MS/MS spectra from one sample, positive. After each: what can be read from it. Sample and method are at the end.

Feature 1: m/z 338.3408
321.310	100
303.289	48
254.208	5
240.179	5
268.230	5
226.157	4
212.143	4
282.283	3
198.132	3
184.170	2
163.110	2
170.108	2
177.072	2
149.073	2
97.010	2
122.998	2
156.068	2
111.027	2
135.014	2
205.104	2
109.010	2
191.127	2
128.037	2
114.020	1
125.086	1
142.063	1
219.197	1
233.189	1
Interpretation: Composition C22H44NO+; not identified further. This scan alone may not settle the call. Observed at 39.6 min.

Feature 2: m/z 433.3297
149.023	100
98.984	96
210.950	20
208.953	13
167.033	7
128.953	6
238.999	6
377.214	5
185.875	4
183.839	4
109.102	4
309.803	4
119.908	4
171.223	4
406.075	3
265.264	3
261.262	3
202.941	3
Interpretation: Ion formula probably C27H45O4+. Observed at 40.2 min.

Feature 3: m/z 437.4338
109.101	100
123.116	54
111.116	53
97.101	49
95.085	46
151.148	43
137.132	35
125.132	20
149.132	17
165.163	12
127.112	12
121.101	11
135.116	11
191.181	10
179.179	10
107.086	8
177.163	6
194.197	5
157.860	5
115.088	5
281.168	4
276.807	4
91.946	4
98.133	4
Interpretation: Likely formula C29H56O2 ([M+H]+, ion C29H57O2+). (p = 0.85). Observed at 40.3 min.
Peak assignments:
  m/z 95.085 C7H11+
  m/z 97.101 C7H13+
  m/z 107.086 C8H11+
  m/z 109.101 C8H13+
  m/z 111.116 C8H15+
  m/z 121.101 C9H13+
  m/z 123.116 C9H15+
  m/z 125.132 C9H17+
  m/z 127.112 C8H15O+
  m/z 135.116 C10H15+
  m/z 137.132 C10H17+
  m/z 149.132 C11H17+
  m/z 151.148 C11H19+
  m/z 165.163 C12H21+
  m/z 177.163 C13H21+
  m/z 179.179 C13H23+

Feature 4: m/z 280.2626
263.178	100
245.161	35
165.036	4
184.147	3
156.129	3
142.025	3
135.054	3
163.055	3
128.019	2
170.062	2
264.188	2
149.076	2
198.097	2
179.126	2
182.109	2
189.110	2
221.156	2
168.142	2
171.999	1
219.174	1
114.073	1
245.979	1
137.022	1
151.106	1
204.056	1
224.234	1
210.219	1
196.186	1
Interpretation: Ion formula probably C18H34NO+. Much of the strong signal is not assigned to this ion. Observed at 40.4 min.

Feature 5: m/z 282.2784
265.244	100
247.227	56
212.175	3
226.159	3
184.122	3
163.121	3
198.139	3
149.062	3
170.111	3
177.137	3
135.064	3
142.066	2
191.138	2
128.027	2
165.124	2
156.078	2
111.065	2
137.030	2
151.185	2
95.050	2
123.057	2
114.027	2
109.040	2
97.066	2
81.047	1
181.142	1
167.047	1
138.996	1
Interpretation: Ion formula probably C18H36NO+. Much of the strong signal is not assigned to this ion. Observed at 40.6 min.

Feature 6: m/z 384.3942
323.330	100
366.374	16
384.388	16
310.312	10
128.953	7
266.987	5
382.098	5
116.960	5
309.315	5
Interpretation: Candidate ion formulas, none certain: C23H50N3O+, score 0.15. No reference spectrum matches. Observed at 40.9 min.

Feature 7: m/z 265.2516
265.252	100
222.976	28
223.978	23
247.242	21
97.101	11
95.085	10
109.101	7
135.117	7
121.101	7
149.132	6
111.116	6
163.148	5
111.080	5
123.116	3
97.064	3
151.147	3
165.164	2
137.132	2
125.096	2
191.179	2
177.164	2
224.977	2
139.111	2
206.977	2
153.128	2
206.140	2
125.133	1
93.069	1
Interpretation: Composition C18H33O+; not identified further. Likely class: Fatty Acyls. (p = 1.00). Observed at 41.1 min.
Peak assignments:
  m/z 93.069 C7H9+
  m/z 95.085 C7H11+
  m/z 97.064 C6H9O+
  m/z 97.101 C7H13+
  m/z 109.101 C8H13+
  m/z 111.080 C7H11O+
  m/z 111.116 C8H15+
  m/z 121.101 C9H13+
  m/z 123.116 C9H15+
  m/z 125.096 C8H13O+
  m/z 125.133 C9H17+
  m/z 135.117 C10H15+
  m/z 137.132 C10H17+
  m/z 139.111 C9H15O+
  m/z 149.132 C11H17+
  m/z 151.147 C11H19+
  m/z 153.128 C10H17O+
  m/z 163.148 C12H19+
  m/z 165.164 C12H21+
  m/z 177.164 C13H21+
  m/z 191.179 C14H23+
  m/z 247.242 C18H31+
  m/z 265.252 C18H33O+ (precursor)

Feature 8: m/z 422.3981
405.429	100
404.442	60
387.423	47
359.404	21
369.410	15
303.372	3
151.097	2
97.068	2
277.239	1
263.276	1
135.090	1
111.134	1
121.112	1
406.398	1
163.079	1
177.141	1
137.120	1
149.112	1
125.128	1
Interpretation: Ion formula probably C27H52NO2+. This scan alone may not settle the call. Much of the strong signal is not assigned to this ion. Observed at 41.5 min.

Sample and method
Species: Homo sapiens
Instrument: LTQ Orbitrap Velos
Run details: time: 24 hours; material: Calu-3 2B4 cells; method: lipidomics, positive mode; treatment: MERS-CoV expressing RFP infection
Project: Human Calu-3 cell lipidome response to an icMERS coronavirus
